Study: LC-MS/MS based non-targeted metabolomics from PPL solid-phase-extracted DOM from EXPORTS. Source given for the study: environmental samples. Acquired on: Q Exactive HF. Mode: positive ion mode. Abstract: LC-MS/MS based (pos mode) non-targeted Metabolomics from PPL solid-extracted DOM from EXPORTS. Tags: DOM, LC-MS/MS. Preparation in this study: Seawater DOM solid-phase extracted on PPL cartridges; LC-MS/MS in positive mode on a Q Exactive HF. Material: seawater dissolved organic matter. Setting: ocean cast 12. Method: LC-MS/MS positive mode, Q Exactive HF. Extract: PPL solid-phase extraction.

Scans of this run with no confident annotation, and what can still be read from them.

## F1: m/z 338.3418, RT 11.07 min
- 55.0550:38 <C4H7+>
- 57.0706:70 <C4H9+>
- 67.0549:21 <C5H7+>
- 69.0706:96 <C5H9+>
- 71.0861:62 <C5H11+>
- 81.0705:49 <C6H9+>
- 83.0861:100 <C6H11+>
- 85.1017:25 <C6H13+>
- 93.0703:22 <C7H9+>
- 95.0861:44 <C7H11+>
- 97.0653:23 <C6H9O+>
- 97.1016:76 <C7H13+>
- 100.0763:29 <C5H10NO+>
- 109.1016:35 <C8H13+>
- 111.1173:36 <C8H15+>
- 114.0916:24 <C6H12NO+>
- 121.1017:29 <C9H13+>
- 135.1168:32 <C10H15+>
- 149.1322:28 <C11H17+>
- 218.2780:31
- 303.3064:24 <C22H39+ (H2O + NH3 lost)>
- 338.3432:44 <C22H44NO+ (precursor)>
Interpretation: Tentatively the lipid FA 22:1 amide (C22H43NO, [M+H]+). (p = 0.58)

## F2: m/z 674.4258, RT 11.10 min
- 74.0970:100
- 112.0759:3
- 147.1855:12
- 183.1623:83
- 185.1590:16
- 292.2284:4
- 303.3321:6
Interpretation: Low-mass fragments fit 74.0970 C4H12N+. Formula candidates: C38H60NO9+ (58% of fragment height). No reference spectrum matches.

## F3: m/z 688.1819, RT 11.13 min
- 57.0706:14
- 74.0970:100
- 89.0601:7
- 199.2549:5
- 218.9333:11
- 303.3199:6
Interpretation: Low-mass fragments fit 89.0601 C4H9O2+, 74.0970 C4H12N+. Formula candidates: C31H36N3O11P2+ (65% of fragment height). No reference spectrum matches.

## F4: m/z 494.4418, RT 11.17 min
- 54.0399:3
- 57.0705:20 <C4H9+>
- 63.8850:4
- 67.9473:4
- 71.0861:13 <C5H11+>
- 74.0970:100
- 85.1015:8 <C6H13+>
- 87.0447:7 <C4H7O2+>
- 89.0604:8
- 102.0915:4
- 139.8384:4
- 146.0144:4
- 192.0948:3
- 303.3082:6
- 303.3491:8
- 316.0249:3
- 328.2362:4
- 343.9217:4
Interpretation: Best ion formula, uncertain: C27H60NO6+. This spectrum alone may not be enough to confirm it. (p = 0.63)

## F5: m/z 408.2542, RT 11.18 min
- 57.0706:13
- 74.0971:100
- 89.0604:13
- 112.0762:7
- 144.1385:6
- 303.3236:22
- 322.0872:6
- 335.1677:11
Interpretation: Low-mass fragments fit 144.1385 C8H18NO+, 112.0762 C6H10NO+, 89.0604 C4H9O2+, 74.0971 C4H12N+. Formula candidates: C26H34NO3+ (57% of fragment height). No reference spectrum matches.

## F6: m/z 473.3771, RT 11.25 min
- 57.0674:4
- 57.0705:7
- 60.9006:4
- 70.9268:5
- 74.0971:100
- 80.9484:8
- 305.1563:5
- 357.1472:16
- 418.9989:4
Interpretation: Low-mass fragments fit 74.0971 C4H12N+, 57.0705 C4H9+. Formula candidates: C26H53N2O3S+ (42% of fragment height). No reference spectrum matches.

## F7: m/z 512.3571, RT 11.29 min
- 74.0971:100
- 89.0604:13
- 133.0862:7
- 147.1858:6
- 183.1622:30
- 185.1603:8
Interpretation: Low-mass fragments fit 133.0862 C6H13O3+, 89.0604 C4H9O2+, 74.0971 C4H12N+. Formula candidates: C28H50NO7+ (57% of fragment height). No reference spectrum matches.

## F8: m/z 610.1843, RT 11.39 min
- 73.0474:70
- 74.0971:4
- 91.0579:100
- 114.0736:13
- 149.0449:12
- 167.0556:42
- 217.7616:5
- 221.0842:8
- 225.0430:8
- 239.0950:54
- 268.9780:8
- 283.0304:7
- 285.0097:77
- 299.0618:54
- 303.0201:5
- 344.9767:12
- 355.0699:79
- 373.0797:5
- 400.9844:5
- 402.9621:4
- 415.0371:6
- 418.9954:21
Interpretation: Reads as siloxane background ion. (p = 0.95)

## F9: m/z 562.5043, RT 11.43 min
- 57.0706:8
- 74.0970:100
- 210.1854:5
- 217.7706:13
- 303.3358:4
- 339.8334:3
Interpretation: Formula candidates: C32H68NO6+ (42% of fragment height). Under C32H68NO6+: fragments: 210.1854 C13H24NO+, 57.0706 C4H9+. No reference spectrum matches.

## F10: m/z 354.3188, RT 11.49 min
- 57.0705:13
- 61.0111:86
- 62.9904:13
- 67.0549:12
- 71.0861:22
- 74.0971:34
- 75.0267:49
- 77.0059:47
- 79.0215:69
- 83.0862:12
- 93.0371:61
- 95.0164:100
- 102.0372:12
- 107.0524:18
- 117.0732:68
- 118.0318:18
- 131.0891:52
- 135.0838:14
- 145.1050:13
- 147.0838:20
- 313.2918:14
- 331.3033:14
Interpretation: Low-mass fragments fit 83.0862 C6H11+, 74.0971 C4H12N+, 71.0861 C5H11+, 67.0549 C5H7+, 57.0705 C4H9+. No confident formula. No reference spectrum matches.

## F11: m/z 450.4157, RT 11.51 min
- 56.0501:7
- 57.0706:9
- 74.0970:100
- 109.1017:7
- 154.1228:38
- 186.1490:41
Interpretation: Low-mass fragments fit 154.1228 C9H16NO+, 109.1017 C8H13+, 74.0970 C4H12N+, 56.0501 C3H6N+. No confident formula. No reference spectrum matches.

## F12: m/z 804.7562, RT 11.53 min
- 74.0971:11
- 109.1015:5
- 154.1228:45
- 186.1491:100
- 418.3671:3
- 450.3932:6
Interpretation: Low-mass fragments fit 154.1228 C9H16NO+, 109.1015 C8H13+, 74.0971 C4H12N+. No confident formula. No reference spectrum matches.

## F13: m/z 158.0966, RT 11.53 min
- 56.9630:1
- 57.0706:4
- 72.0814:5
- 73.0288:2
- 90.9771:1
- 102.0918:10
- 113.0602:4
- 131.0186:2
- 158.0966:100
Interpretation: Best ion formula, uncertain: C11H12N+. May be an in-source fragment.

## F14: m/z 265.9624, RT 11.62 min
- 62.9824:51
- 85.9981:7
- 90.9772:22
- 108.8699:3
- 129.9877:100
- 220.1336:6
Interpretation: Reads as inorganic or metal-containing ion. (p = 0.80)

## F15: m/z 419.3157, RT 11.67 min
- 57.0706:54 <C4H9+>
- 71.0862:100 <C5H11+>
- 85.1017:53 <C6H13+>
- 149.0235:97 <C8H5O3+>
- 167.0339:3
Interpretation: Likely formula C26H42O4 ([M+H]+, ion C26H43O4+). Likely class: Benzene and substituted derivatives. (p = 0.98).
Ranked candidates for C26H42O4 [M+H]+: 30% Diisononyl phthalate, CC(C)CCCCCCOC(=O)c1ccccc1C(=O)OCCCCCCC(C)C; 5% Bis(3,5,5-trimethylhexyl) phthalate, CC(CCOC(=O)c1ccccc1C(=O)OCCC(C)CC(C)(C)C)CC(C)(C)C; 3% bis(2,4-dimethylheptyl) benzene-1,2-dicarboxylate, CCCC(C)CC(C)COC(=O)c1ccccc1C(=O)OCC(C)CC(C)CCC; 62% not listed

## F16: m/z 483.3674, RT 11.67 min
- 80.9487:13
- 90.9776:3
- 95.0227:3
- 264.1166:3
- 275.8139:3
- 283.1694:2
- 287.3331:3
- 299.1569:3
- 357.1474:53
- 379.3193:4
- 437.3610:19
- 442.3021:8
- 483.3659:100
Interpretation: Best ion formula, uncertain: C26H52NaO6+.

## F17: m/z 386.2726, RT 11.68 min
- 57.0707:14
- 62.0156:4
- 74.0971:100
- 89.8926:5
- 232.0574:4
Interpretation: Low-mass fragments fit 74.0971 C4H12N+. Formula candidates: C21H40NO3S+ (60% of fragment height). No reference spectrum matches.

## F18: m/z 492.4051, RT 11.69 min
- 57.0707:11 <C4H9+>
- 74.0971:100
- 140.1562:3
- 208.0639:3
- 357.1476:10
- 406.7791:3
Interpretation: Best ion formula, uncertain: C30H54NO4+. A better scan would help confirm this. (p = 0.72)

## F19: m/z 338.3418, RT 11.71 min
- 55.0550:38 <C4H7+>
- 57.0706:79 <C4H9+>
- 67.0550:23 <C5H7+>
- 69.0706:100 <C5H9+>
- 71.0862:55 <C5H11+>
- 81.0705:48 <C6H9+>
- 83.0861:100 <C6H11+>
- 85.1018:29 <C6H13+>
- 95.0860:58 <C7H11+>
- 97.0653:25 <C6H9O+>
- 97.1017:92 <C7H13+>
- 100.0762:28 <C5H10NO+>
- 109.1016:32 <C8H13+>
- 111.0809:24 <C7H11O+>
- 111.1172:35 <C8H15+>
- 114.0918:32 <C6H12NO+>
- 121.1014:30 <C9H13+>
- 135.1170:40 <C10H15+>
- 149.1326:27 <C11H17+>
- 303.3037:25
- 321.3159:22 <C22H41O+ (NH3 lost)>
- 338.3415:39 <C22H44NO+ (precursor)>
Interpretation: Likely formula C22H43NO ([M+H]+, ion C22H44NO+). (p = 0.94)

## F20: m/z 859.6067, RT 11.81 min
- 74.0970:19
- 216.9146:34
- 303.3176:8
- 352.1582:6
- 441.2980:100 <C26H42NaO4+>
- 576.9438:5
- 670.4867:6
Interpretation: The ion is C52H84NaO8+. A better scan would help confirm this. (p = 0.96)

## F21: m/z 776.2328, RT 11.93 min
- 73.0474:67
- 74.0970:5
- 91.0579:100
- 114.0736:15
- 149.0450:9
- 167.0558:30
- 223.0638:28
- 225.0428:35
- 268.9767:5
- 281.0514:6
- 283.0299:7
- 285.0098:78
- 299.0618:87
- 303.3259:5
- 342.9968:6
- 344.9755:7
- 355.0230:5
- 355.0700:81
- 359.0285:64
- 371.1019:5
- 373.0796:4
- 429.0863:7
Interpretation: Reads as siloxane background ion. (p = 0.95)

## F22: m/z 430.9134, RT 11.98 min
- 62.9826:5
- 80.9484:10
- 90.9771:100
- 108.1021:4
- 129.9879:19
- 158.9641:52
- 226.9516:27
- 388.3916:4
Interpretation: Reads as salt cluster ion (C6H6O12Na7+). (p = 0.84)
